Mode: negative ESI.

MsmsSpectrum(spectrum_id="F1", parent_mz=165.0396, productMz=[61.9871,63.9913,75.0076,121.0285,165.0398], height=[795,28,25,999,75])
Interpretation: Tentative composition C5H9O6-. This ion alone may not settle the call. Some main peaks are unassigned, so the spectrum may be mixed. RT 122 s. Energy setting: 30.

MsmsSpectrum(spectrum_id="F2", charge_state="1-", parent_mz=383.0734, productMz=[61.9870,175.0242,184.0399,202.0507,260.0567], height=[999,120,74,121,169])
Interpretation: Tentative formulas, best first: C16H19N2O5S2- (100% of fragment height). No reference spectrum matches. RT 133 s. Energy setting: 30.

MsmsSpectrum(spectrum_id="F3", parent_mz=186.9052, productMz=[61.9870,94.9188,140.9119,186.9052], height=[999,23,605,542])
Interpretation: Reads as inorganic or metal-containing ion. RT 134 s. Energy setting: 30.

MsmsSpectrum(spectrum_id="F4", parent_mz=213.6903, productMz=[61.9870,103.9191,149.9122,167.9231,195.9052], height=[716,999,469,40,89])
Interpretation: Reads as inorganic or metal-containing ion. The spectrum may be mixed. RT 144 s. Energy setting: 30.

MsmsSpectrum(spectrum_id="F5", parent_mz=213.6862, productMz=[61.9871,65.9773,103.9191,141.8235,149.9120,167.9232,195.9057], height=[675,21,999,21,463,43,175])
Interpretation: Reads as inorganic or metal-containing ion. The spectrum may be mixed. RT 148 s. Energy setting: 30.

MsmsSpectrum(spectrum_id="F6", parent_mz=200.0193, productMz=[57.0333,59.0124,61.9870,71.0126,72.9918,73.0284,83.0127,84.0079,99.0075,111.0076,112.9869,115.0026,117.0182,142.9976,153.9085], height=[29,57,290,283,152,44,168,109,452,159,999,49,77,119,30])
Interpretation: Tentative formulas, best first: C7H6NO6- (95% of fragment height). Assuming C7H6NO6-: fragments: 142.9976 C5H3O5-, 117.0182 C4H5O4-, 115.0026 C4H3O4-, 112.9869 C4HO4-, 111.0076 C5H3O3-, 99.0075 C4H3O3-, 84.0079 C3H2NO2-, 83.0127 C4H3O2-, 72.9918 C2HO3-, 71.0126 C3H3O2-, 59.0124 C2H3O2-. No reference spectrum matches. RT 150 s. Energy setting: 30.

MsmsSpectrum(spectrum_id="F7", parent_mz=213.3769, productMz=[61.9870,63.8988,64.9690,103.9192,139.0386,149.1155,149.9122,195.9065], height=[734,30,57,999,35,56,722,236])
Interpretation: Reads as inorganic or metal-containing ion. RT 153 s. Energy setting: 30.

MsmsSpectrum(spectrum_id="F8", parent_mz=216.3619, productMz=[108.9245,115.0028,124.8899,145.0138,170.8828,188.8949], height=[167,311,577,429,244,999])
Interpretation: No formula scored well. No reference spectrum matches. RT 155 s. Energy setting: 30.

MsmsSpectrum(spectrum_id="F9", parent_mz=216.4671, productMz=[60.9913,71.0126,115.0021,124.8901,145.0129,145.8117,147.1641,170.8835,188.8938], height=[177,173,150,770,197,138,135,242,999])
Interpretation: No formula scored well. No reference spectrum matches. RT 157 s. Energy setting: 30.

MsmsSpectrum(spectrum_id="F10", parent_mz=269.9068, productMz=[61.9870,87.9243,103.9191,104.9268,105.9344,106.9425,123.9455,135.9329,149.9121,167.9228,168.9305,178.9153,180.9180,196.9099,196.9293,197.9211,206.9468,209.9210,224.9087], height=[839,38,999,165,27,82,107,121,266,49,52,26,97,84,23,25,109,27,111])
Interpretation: Reads as inorganic or metal-containing ion. RT 158 s. Energy setting: 30.

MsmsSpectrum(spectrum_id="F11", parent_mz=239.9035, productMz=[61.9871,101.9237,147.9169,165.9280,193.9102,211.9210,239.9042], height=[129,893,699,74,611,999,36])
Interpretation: Reads as inorganic or metal-containing ion. RT 158 s. Energy setting: 30.

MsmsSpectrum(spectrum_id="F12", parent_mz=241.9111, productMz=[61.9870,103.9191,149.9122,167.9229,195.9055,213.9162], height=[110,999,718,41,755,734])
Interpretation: Reads as inorganic or metal-containing ion. The spectrum may be mixed. RT 161 s. Energy setting: 30.

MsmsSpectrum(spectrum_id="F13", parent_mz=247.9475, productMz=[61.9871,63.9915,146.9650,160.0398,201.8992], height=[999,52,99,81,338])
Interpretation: Reads as inorganic or metal-containing ion. RT 166 s. Energy setting: 30.

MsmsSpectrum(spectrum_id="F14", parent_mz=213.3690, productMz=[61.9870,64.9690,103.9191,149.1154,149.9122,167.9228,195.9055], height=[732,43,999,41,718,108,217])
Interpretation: Reads as inorganic or metal-containing ion. RT 169 s. Energy setting: 30.

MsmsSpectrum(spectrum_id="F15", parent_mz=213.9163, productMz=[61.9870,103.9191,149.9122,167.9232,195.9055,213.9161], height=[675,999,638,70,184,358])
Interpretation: Reads as inorganic or metal-containing ion. RT 172 s. Energy setting: 30.

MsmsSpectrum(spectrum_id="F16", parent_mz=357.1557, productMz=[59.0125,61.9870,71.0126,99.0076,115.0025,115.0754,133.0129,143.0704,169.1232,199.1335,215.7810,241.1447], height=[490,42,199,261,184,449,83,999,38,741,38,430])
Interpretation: Tentative composition C17H25O8-. RT 177 s. Energy setting: 30.
Assigned peaks: 59.0125 C2H3O2- | 71.0126 C3H3O2- | 99.0076 C4H3O3- | 115.0025 C4H3O4- | 115.0754 C6H11O2- | 133.0129 C4H5O5- | 143.0704 C7H11O3- | 199.1335 C11H19O3-

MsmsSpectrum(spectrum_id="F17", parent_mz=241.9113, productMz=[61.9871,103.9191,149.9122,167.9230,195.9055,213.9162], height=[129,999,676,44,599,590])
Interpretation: Reads as inorganic or metal-containing ion. The spectrum may be mixed. RT 182 s. Energy setting: 30.

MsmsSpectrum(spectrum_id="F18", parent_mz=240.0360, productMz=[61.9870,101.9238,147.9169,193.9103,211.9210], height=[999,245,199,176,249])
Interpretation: Reads as inorganic or metal-containing ion. RT 187 s. Energy setting: 30.

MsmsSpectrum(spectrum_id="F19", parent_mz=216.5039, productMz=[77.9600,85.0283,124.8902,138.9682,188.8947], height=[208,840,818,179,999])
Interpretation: Reads as inorganic or metal-containing ion. RT 191 s. Energy setting: 30.

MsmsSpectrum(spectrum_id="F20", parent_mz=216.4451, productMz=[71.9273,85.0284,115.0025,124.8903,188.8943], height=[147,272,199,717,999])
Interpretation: No formula scored well. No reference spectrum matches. RT 195 s. Energy setting: 30.

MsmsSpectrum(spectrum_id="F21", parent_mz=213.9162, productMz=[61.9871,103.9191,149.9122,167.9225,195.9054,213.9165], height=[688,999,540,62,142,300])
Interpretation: Reads as inorganic or metal-containing ion. RT 195 s. Energy setting: 30.

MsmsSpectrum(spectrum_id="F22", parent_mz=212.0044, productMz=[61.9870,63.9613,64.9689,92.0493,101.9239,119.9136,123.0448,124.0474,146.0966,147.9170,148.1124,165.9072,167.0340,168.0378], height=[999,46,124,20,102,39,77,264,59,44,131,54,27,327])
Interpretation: No formula scored well. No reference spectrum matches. RT 200 s. Energy setting: 30.

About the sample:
Organism: Arabidopsis thaliana
MS platform: Thermo Q Exactive HF hybrid Orbitrap
Material: plant tissue
Method: HILIC amide, negative mode
Project: Arabidopsis Nit1 knockout metabolomics
Accession: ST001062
